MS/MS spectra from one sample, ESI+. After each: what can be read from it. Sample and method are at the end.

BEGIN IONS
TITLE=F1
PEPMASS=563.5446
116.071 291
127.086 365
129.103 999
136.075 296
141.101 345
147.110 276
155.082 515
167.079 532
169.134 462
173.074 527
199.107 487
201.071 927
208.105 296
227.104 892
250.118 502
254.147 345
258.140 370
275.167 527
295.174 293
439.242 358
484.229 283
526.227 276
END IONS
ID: By mass alone: 129.103 C6H13N2O+, 116.071 C5H10NO2+. Formula: undetermined. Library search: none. RT 3.3 min.

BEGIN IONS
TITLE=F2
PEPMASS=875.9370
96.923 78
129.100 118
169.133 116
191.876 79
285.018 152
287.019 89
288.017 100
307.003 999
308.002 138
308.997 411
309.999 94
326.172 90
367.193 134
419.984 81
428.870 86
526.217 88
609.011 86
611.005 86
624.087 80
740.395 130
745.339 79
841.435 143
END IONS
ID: Formula: undetermined. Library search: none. RT 3.6 min.

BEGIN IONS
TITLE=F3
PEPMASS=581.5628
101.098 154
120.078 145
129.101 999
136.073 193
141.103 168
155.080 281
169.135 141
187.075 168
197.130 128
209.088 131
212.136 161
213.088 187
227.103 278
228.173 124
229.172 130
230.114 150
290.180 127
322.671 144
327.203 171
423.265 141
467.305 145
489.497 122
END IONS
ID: By mass alone: 141.103 C7H13N2O+. Formula candidates: C36H73N2O3+ (31% of fragment height). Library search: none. RT 3.8 min.

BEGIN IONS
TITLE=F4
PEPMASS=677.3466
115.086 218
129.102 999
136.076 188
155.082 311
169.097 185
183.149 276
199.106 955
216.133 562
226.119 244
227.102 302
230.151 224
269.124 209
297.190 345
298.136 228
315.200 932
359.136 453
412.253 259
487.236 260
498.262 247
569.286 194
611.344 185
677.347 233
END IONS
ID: By mass alone: 136.076 C8H10NO+, 115.086 C5H11N2O+. Possible markers: 136.076 (tyrosine immonium). Formula: undetermined. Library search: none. RT 3.8 min.

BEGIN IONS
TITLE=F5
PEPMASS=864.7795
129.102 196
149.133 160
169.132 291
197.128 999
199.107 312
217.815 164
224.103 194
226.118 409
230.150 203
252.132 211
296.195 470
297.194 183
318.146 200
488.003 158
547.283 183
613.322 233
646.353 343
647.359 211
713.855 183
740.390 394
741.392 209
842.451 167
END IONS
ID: By mass alone: 149.133 C11H17+. Formula: undetermined. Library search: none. RT 4.0 min.

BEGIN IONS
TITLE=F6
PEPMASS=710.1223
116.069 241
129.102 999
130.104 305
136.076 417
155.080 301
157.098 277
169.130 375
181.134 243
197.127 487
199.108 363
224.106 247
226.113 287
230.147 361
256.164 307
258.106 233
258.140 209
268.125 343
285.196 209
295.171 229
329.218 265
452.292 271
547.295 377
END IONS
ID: By mass alone: 136.076 C8H10NO+, 116.069 C5H10NO2+. Possible markers: 136.076 (tyrosine immonium). Formula: undetermined. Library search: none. RT 4.0 min.

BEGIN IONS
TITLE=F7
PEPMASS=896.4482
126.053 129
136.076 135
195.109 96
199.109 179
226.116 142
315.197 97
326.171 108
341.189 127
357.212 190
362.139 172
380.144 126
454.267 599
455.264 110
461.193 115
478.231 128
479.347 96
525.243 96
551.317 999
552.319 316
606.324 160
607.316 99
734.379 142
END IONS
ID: Formula: undetermined. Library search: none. RT 4.3 min.

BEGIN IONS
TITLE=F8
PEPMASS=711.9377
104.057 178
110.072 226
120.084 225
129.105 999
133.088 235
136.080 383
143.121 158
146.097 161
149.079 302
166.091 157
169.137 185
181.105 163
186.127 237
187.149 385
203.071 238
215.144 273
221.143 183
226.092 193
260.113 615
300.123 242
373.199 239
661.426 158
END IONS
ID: By mass alone: 146.097 C10H12N+. Formula: undetermined. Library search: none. RT 5.3 min.

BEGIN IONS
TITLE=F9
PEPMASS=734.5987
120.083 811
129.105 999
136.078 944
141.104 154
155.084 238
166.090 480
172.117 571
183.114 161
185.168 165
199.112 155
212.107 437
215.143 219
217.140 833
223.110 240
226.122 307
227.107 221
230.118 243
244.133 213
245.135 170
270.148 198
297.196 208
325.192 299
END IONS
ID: By mass alone: 172.117 C6H14N5O+. Formula: undetermined. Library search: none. RT 5.3 min.

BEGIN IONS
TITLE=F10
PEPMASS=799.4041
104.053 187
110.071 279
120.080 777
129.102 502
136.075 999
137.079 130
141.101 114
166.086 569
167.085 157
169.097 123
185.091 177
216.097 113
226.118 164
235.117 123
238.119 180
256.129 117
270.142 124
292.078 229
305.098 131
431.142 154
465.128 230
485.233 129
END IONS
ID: By mass alone: 120.080 C8H10N+. Possible markers: 120.080 (phenylalanine immonium). Formula: undetermined. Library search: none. RT 5.5 min.

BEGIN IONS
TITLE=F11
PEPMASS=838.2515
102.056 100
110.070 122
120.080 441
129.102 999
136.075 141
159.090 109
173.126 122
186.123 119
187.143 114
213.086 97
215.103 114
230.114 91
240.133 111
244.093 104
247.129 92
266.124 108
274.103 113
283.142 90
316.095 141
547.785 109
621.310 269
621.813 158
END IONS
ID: By mass alone: 120.080 C8H10N+, 102.056 C4H8NO2+. Possible markers: 120.080 (phenylalanine immonium). Formula: undetermined. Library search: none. RT 5.7 min.

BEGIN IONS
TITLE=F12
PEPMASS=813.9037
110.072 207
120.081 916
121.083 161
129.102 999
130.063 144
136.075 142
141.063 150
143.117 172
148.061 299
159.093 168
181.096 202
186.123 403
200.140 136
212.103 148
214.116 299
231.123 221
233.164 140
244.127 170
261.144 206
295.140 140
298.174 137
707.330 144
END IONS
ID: By mass alone: 120.081 C8H10N+. Possible markers: 120.081 (phenylalanine immonium). Formula: undetermined. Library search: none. RT 6.0 min.

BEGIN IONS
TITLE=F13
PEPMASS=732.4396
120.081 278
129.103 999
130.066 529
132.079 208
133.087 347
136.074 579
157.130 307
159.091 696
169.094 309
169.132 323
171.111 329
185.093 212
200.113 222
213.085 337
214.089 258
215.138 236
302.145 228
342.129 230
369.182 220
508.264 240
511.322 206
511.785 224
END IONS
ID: By mass alone: 130.066 C9H8N+, 120.081 C8H10N+. Possible markers: 130.066 (indole methylene), 120.081 (phenylalanine immonium). Formula: undetermined. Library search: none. RT 6.2 min.

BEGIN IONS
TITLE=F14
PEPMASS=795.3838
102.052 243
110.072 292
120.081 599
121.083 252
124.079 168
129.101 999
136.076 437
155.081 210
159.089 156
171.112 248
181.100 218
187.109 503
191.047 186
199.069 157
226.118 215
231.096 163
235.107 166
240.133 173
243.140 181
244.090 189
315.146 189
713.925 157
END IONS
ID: By mass alone: 136.076 C8H10NO+, 120.081 C8H10N+. Possible markers: 136.076 (tyrosine immonium), 120.081 (phenylalanine immonium). Formula: undetermined. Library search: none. RT 6.5 min.

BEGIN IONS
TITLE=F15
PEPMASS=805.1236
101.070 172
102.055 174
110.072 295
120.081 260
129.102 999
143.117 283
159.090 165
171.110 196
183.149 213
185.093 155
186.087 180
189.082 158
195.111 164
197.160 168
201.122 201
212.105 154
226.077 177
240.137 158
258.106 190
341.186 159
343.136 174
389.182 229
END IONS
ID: By mass alone: 120.081 C8H10N+, 102.055 C4H8NO2+, 101.070 C4H9N2O+. Possible markers: 120.081 (phenylalanine immonium). Formula: undetermined. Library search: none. RT 6.5 min.

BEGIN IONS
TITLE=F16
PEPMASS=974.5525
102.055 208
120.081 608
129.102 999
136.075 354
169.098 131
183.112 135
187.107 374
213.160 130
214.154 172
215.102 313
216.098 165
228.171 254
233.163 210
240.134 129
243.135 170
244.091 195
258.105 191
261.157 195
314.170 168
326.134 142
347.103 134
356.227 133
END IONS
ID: By mass alone: 120.081 C8H10N+, 102.055 C4H8NO2+. Possible markers: 120.081 (phenylalanine immonium). Formula: undetermined. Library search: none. RT 6.5 min.

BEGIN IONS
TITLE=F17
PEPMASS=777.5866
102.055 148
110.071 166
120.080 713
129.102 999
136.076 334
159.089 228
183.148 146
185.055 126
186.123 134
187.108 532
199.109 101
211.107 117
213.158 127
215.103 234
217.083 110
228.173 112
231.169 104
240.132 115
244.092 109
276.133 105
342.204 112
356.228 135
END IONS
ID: By mass alone: 120.080 C8H10N+, 102.055 C4H8NO2+. Possible markers: 120.080 (phenylalanine immonium). Formula: undetermined. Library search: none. RT 6.6 min.

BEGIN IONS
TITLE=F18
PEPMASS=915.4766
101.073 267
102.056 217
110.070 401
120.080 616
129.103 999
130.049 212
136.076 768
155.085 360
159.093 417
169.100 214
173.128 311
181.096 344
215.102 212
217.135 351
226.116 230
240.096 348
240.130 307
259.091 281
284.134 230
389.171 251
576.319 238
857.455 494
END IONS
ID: By mass alone: 136.076 C8H10NO+, 102.056 C4H8NO2+. Possible markers: 136.076 (tyrosine immonium). Formula: undetermined. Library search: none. RT 6.6 min.

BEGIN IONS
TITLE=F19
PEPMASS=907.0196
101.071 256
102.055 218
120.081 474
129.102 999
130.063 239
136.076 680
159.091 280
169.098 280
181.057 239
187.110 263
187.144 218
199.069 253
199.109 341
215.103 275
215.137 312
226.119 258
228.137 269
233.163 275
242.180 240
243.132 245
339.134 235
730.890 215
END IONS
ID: By mass alone: 120.081 C8H10N+, 102.055 C4H8NO2+, 101.071 C4H9N2O+. Possible markers: 120.081 (phenylalanine immonium). Formula: undetermined. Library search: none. RT 6.6 min.

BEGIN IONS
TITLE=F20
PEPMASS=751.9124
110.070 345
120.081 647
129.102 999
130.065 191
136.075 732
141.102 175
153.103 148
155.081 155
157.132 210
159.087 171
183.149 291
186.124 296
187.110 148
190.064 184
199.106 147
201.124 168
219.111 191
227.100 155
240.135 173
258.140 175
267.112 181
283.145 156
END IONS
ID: By mass alone: 153.103 C8H13N2O+, 130.065 C9H8N+, 120.081 C8H10N+. Possible markers: 130.065 (indole methylene), 120.081 (phenylalanine immonium). Formula: undetermined. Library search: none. RT 6.6 min.

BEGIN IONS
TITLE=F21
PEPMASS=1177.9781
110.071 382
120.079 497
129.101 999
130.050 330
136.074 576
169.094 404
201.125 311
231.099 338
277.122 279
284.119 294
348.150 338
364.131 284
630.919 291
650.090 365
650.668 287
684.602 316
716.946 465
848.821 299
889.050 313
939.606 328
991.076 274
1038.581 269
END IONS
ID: By mass alone: 130.050 C5H8NO3+. Formula: undetermined. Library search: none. RT 6.7 min.

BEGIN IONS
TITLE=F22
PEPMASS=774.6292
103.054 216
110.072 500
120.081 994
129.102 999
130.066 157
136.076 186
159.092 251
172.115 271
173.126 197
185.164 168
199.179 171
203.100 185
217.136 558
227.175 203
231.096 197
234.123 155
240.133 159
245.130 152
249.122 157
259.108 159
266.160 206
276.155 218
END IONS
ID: By mass alone: 130.066 C9H8N+, 120.081 C8H10N+, 103.054 C8H7+. Possible markers: 130.066 (indole methylene), 120.081 (phenylalanine immonium). Formula: undetermined. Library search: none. RT 6.7 min.

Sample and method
Sample origin: Homo sapiens
Instrument: maXis
This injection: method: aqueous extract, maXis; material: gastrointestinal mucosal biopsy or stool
Dataset: Human dataset
